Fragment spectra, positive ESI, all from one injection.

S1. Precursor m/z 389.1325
72.082; 11% C4H10N+
74.061; 2%
84.081; 3% C5H10N+
86.097; 11% C5H12N+
96.006; 3% C2H3NNaO2+
98.097; 2%
107.050; 68% C7H7O+
143.032; 4% C4H8NaO4+
152.057; 3% C4H10NO5+
173.129; 7% C8H17N2O2+
182.058; 5% C10H9NNaO+
189.124; 5% C8H17N2O3+
201.061; 3%
201.124; 4% C9H17N2O3+
202.070; 2%
210.054; 4% C11H9NNaO2+
227.079; 6% C11H12N2NaO2+
227.177; 2%
269.091; 8% C13H14N2NaO3+
275.126; 2%
291.112; 2%
389.133; 100% C17H22N2NaO7+ (precursor)
Ion formula probably C17H22N2NaO7+. This ion alone may not settle the call. Retention time: 4.5 min.

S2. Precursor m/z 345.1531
70.066; 3%
72.082; 10%
86.097; 8%
107.050; 17% C7H7O+
122.037; 3%
137.060; 95% C8H9O2+
138.064; 9%
191.071; 4%
203.054; 3%
253.087; 4%
309.113; 4%
345.154; 100% C14H26NaO8+ (precursor)
Ion C14H26NaO8+, likely [M+Na]+ of C14H26O8; structure open. Retention time: 4.5 min.

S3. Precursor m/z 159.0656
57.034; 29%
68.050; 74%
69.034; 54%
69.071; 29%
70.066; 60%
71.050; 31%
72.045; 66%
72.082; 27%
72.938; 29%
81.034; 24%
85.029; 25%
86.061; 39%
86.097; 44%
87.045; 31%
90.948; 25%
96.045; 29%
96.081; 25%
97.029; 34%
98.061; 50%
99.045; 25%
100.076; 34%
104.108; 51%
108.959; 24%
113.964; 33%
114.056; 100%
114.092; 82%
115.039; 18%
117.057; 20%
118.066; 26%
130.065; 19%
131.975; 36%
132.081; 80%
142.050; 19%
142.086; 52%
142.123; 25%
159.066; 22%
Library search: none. No formula scored well. Losses from the precursor: C2H4O2 to 99.045. By mass alone: 115.039 C5H7O3+, 114.056 C5H8NO2+, 99.045 C5H7O2+, 98.061 C5H8NO+, 97.029 C5H5O2+, 96.081 C6H10N+, 96.045 C5H6NO+, 87.045 C4H7O2+, 86.061 C4H8NO+, 85.029 C4H5O2+, 81.034 C5H5O+, 71.050 C4H7O+. Retention time: 4.5 min.

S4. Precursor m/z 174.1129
68.050; 12% C4H6N+
69.034; 14% C4H5O+
70.066; 66% C4H8N+
80.050; 63% C5H6N+ loss of C3H10O3
81.034; 10% C5H5O+ loss of C3H11NO2
82.066; 11% C5H8N+ loss of C3H8O3
84.082; 22% C5H10N+ loss of C3H6O3
86.061; 77% C4H8NO+ loss of C4H8O2
87.045; 22% C4H7O2+ loss of C4H9NO
88.022; 10%
88.076; 10% C4H10NO+ loss of C4H6O2
91.055; 28% C7H7+ loss of CH9NO3
98.985; 100%
100.076; 91% C5H10NO+ loss of C3H6O2
105.070; 11%
108.045; 18% C6H6NO+ loss of C2H10O2
110.061; 14% C6H8NO+ loss of C2H8O2
112.076; 52% C6H10NO+ loss of C2H6O2
116.071; 14% C5H10NO2+ loss of C3H6O
119.086; 15%
126.055; 19% C6H8NO2+ loss of C2H8O
128.071; 25% C6H10NO2+ loss of C2H6O
128.107; 13% C7H14NO+ loss of CH2O2
129.070; 10%
130.033; 10%
132.081; 14%
143.049; 10%
144.082; 24%
146.060; 13%
146.082; 11% C6H12NO3+ loss of C2H4
147.044; 30%
147.081; 14%
147.092; 11%
156.102; 12% C8H14NO2+ loss of H2O
160.052; 15%
174.113; 30% C8H16NO3+ (precursor)
Ion C8H16NO3+, likely [M+H]+ of C8H15NO3; structure open. Retention time: 4.5 min.

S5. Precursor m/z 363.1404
67.055; 3%
69.034; 18% C4H5O+
70.066; 8% C4H8N+
72.082; 8% C4H10N+
74.061; 3%
81.034; 16% C5H5O+
84.081; 3%
85.029; 26% C4H5O2+
86.097; 5% C5H12N+
95.050; 4% C6H7O+
97.029; 44% C5H5O2+
99.045; 5% C5H7O2+
109.029; 12% C6H5O2+
114.055; 4% C5H8NO2+
127.039; 13% C6H7O3+
132.081; 5% C9H10N+
138.055; 68% C7H8NO2+
142.066; 60% C10H8N+
144.081; 26% C10H10N+
145.050; 4% C6H9O4+
160.076; 94% C10H10NO+
166.050; 100% C8H8NO3+
167.054; 10%
167.070; 9% C9H11O3+
184.061; 22% C8H10NO4+
202.086; 13% C12H12NO2+
235.108; 15% C12H15N2O3+
263.104; 32% C13H15N2O4+
310.093; 11% C14H16NO7+ loss of 2 H2O + NH3
328.103; 17%
Ion C14H23N2O9+, likely [M+NH4]+ of C14H19NO9; structure open. Retention time: 4.5 min.

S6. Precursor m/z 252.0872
60.045; 71% C2H6NO+
81.034; 4%
81.071; 7% C6H9+
85.029; 8% C4H5O2+
87.056; 3%
91.055; 4%
97.029; 3%
98.985; 34%
107.050; 6% C7H7O+
109.065; 4% C7H9O+
116.108; 6%
120.081; 100% C8H10N+
123.045; 3%
126.056; 6% C6H8NO2+
127.039; 3%
128.108; 3%
137.060; 25% C8H9O2+
149.060; 4% C9H9O2+
162.092; 4%
164.071; 3%
166.087; 83% C9H12NO2+ loss of C3H2O3
206.084; 4%
207.113; 21%
224.093; 3%
234.077; 5% C12H12NO4+ loss of H2O
234.113; 4%
235.109; 10%
235.134; 3%
252.086; 10% C12H14NO5+ (precursor)
Ion C12H14NO5+, likely [M+H]+ of C12H13NO5; structure open. Class: Carboxylic acids and derivatives. Retention time: 4.5 min.

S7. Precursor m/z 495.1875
85.029; 16% C4H5O2+
97.029; 6% C5H5O2+
109.029; 9% C6H5O2+
110.072; 4%
127.039; 9% C6H7O3+
137.060; 100% C8H9O2+
145.050; 5% C6H9O4+
163.060; 6% C6H11O5+
167.071; 9% C9H11O3+
187.060; 10% C8H11O5+
247.081; 6%
Ion formula probably C24H31O11+. Retention time: 4.6 min.

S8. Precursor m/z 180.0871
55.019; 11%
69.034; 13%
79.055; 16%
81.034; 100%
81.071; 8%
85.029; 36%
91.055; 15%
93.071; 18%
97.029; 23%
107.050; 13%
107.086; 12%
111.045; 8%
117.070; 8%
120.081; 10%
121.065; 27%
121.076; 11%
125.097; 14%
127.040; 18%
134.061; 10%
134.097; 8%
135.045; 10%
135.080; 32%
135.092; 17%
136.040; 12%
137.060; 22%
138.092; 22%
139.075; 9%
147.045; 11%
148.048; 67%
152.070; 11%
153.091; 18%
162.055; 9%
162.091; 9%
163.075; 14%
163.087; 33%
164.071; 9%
Ion formula probably C6H14NO5+. Some main peaks are unassigned, so the spectrum may be mixed. Retention time: 4.6 min.

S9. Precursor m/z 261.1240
70.066; 4% C4H8N+
72.081; 13% C4H10N+
74.061; 17% C3H8NO+
84.045; 28% C4H6NO+
86.097; 55% C5H12N+
97.029; 4% C5H5O2+
107.050; 12% C7H7O+
109.029; 4% C6H5O2+
116.071; 5% C5H10NO2+
118.087; 14% C5H12NO2+
126.055; 11% C6H8NO2+
127.039; 4% C6H7O3+
130.050; 10% C5H8NO3+
132.102; 21%
138.056; 5% C7H8NO2+
144.065; 4% C6H10NO3+
144.082; 19% C10H10N+
149.024; 12% C8H5O3+
186.092; 9% C12H12NO+ loss of C2H5NO2
190.087; 27% C11H12NO2+ loss of C3H5NO
191.090; 4%
198.112; 13%
204.041; 4%
214.087; 13% C13H12NO2+ loss of CH5NO
215.118; 4% C13H15N2O+ loss of CH2O2
216.102; 16% C13H14NO2+ loss of CH3NO
217.097; 4%
226.086; 5%
234.075; 5%
243.083; 4%
243.113; 45% C14H15N2O2+ loss of H2O
244.074; 6%
244.097; 70% C14H14NO3+ loss of NH3
244.118; 14%
245.101; 16%
261.124; 100% C14H17N2O3+ (precursor)
Ion C14H17N2O3+, likely [M+H]+ of C14H16N2O3; structure open. Retention time: 4.6 min.

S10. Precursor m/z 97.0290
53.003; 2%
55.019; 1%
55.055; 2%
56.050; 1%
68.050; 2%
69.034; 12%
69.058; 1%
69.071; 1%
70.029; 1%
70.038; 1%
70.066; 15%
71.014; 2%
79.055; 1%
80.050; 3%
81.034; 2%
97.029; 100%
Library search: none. No formula scored well. Losses from the precursor: CO to 69.034. By mass alone: 81.034 C5H5O+, 71.014 C3H3O2+, 69.034 C4H5O+. Retention time: 4.6 min.

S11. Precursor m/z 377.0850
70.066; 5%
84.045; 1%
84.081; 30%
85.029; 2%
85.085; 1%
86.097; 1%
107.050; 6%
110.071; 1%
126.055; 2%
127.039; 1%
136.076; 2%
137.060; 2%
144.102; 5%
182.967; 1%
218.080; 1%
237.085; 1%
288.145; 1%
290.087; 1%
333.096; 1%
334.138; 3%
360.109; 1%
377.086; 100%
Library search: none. No formula scored well. By mass alone: 144.102 C7H14NO2+, 136.076 C8H10NO+, 126.055 C6H8NO2+, 107.050 C7H7O+, 85.029 C4H5O2+, 84.081 C5H10N+, 70.066 C4H8N+. Commonly read as 84.081 (lysine or pipecolate immonium), 70.066 (proline immonium), though other structures fit. Retention time: 4.6 min.

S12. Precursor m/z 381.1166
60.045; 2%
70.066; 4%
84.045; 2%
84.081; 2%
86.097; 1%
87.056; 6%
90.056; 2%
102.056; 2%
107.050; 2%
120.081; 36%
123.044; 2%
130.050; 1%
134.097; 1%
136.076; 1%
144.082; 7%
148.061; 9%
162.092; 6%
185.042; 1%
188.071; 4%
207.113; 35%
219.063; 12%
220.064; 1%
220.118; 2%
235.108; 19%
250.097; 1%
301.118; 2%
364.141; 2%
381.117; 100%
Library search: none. Ranked ion formulas (unconfirmed): C14H17N6O7+ 0.08. Losses from the precursor: C6H10O5 to 219.063. By mass alone: 144.082 C10H10N+, 120.081 C8H10N+, 107.050 C7H7O+, 87.056 C3H7N2O+, 84.081 C5H10N+, 70.066 C4H8N+. Commonly read as 120.081 (phenylalanine immonium), though other structures fit. Retention time: 4.6 min.

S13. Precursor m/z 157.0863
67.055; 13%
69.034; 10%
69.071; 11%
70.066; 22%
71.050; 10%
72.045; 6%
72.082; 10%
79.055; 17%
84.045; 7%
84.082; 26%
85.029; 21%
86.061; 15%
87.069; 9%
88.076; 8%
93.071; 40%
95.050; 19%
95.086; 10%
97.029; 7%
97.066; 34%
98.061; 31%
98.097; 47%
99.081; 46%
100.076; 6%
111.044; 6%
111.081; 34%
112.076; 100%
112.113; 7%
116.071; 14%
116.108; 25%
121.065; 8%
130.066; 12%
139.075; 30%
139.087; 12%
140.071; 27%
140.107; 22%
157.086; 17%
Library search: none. No formula scored well. Losses from the precursor: H2O to 139.075, CH2O2 to 111.081, C2H4O2 to 97.066, CH2O2 + H2O to 93.071. By mass alone: 116.071 C5H10NO2+, 112.076 C6H10NO+, 111.081 C7H11O+, 111.044 C6H7O2+, 100.076 C5H10NO+, 99.081 C6H11O+, 98.061 C5H8NO+, 97.066 C6H9O+, 95.086 C7H11+, 95.050 C6H7O+, 93.071 C7H9+, 88.076 C4H10NO+, 86.061 C4H8NO+, 85.029 C4H5O2+, 84.082 C5H10N+, 84.045 C4H6NO+, 79.055 C6H7+, 71.050 C4H7O+. Commonly read as 84.082 (lysine or pipecolate immonium), though other structures fit. Retention time: 4.6 min.

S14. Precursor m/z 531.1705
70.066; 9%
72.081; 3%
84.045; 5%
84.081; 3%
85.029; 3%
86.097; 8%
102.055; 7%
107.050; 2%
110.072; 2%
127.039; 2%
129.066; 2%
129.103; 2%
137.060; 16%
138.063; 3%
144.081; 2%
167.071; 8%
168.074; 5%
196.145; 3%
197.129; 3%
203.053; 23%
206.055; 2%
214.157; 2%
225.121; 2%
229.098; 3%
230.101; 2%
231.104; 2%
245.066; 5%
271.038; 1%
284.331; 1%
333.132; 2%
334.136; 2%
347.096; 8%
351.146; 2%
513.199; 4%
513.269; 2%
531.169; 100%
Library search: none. No formula scored well. By mass alone: 144.081 C10H10N+, 129.103 C6H13N2O+, 127.039 C6H7O3+, 110.072 C5H8N3+, 107.050 C7H7O+, 102.055 C4H8NO2+, 86.097 C5H12N+, 85.029 C4H5O2+, 84.081 C5H10N+, 84.045 C4H6NO+, 72.081 C4H10N+, 70.066 C4H8N+. Commonly read as 86.097 (leucine or isoleucine immonium), 84.045 (glutamate or glutamine fragment), 70.066 (proline immonium), though other structures fit. Retention time: 4.6 min.

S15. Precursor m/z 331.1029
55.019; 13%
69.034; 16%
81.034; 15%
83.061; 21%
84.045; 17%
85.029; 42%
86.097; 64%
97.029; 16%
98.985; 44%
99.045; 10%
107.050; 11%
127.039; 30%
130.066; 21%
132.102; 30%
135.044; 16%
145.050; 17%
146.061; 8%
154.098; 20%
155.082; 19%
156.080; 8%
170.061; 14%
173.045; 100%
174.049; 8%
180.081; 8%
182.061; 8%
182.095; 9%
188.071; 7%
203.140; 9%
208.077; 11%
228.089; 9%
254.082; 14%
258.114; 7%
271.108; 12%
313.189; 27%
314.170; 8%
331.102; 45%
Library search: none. No formula scored well. By mass alone: 155.082 C7H11N2O2+, 154.098 C7H12N3O+, 145.050 C6H9O4+, 130.066 C9H8N+, 127.039 C6H7O3+, 107.050 C7H7O+, 99.045 C5H7O2+, 97.029 C5H5O2+, 86.097 C5H12N+, 85.029 C4H5O2+, 84.045 C4H6NO+, 83.061 C4H7N2+, 81.034 C5H5O+. Commonly read as 130.066 (indole methylene), 86.097 (leucine or isoleucine immonium), 84.045 (glutamate or glutamine fragment), though other structures fit. Retention time: 4.7 min.

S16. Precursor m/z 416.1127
55.019; 6% C3H3O+
70.066; 39% C4H8N+
72.082; 47% C4H10N+
81.034; 6% C5H5O+
84.045; 32% C4H6NO+
84.082; 38% C5H10N+
85.029; 21% C4H5O2+
86.097; 27% C5H12N+
96.045; 6% C5H6NO+
112.040; 23% C5H6NO2+
127.039; 6% C6H7O3+
129.066; 6% C5H9N2O2+
129.103; 31% C6H13N2O+
130.051; 100% C5H8NO3+
134.097; 30% C9H12N+
137.061; 7% C8H9O2+
141.001; 18% C6H5O2S+
145.050; 8% C6H9O4+
148.113; 18% C10H14N+
149.006; 19% C8H5OS+
154.086; 6% C8H12NO2+
167.017; 27% C8H7O2S+
184.043; 22% C8H10NO2S+
186.124; 7% C8H16N3O2+
192.103; 8% C11H14NO2+
204.099; 8% C7H14N3O4+
228.136; 7% C10H18N3O3+
255.135; 6% C12H19N2O4+
270.044; 26% C11H12NO5S+
287.071; 51% C11H15N2O5S+
288.073; 8%
333.144; 18%
341.082; 6% C14H17N2O6S+ loss of C2H5NO2
363.155; 7%
399.179; 32%
416.112; 25% C16H22N3O8S+ (precursor)
[M+H]+ of C16H21N3O8S; a weak lead is Glut-bsq conjugate, NC(CCC(=O)NC(CSc1cc(O)ccc1O)C(=O)NCC(=O)O)C(=O)O or something close to it. Class: Carboxylic acids and derivatives. Retention time: 4.7 min.
Candidates for C16H21N3O8S [M+H]+, with the chance of each: 0.37 Glut-bsq conjugate, NC(CCC(=O)NC(CSc1cc(O)ccc1O)C(=O)NCC(=O)O)C(=O)O; 0.04 NC(CCC(=O)NC(CSc1ccc(O)c(O)c1)C(=O)NCC(=O)O)C(=O)O (in silico); 0.59 something else

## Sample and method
Sample origin: Cyrtopodium glutiniferum
Instrument: Q Exactive Plus
Preparation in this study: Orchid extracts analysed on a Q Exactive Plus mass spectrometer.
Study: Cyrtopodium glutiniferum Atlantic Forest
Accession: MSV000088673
